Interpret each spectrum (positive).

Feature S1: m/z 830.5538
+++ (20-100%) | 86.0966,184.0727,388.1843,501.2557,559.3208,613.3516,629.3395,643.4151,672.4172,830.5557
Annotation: Ion formula probably C44H81NO11P+.
Fragment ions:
m/z 86.0966 C5H12N+
m/z 184.0727 C5H15NO4P+
m/z 559.3208 C25H52O11P+
m/z 643.4151 C31H64O11P+
m/z 830.5557 precursor

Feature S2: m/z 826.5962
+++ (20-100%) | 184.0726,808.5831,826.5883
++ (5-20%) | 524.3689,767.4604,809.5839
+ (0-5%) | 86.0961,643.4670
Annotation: Likely formula C46H84NO9P ([M+H]+, ion C46H85NO9P+). Likely class: Glycerophospholipids.
Fragment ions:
m/z 184.0726 C5H15NO4P+
m/z 524.3689 C26H55NO7P+
m/z 808.5831 C46H83NO8P+
m/z 826.5883 precursor

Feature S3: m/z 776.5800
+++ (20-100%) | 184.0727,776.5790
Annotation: Likely the lipid PC 34:1;O (C42H82NO9P, [M+H]+).
Fragment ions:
m/z 184.0727 C5H15NO4P+
m/z 776.5790 precursor

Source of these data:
Sample origin: Homo sapiens
Mass spectrometer: 6545 Q-TOF LC/MS
Study: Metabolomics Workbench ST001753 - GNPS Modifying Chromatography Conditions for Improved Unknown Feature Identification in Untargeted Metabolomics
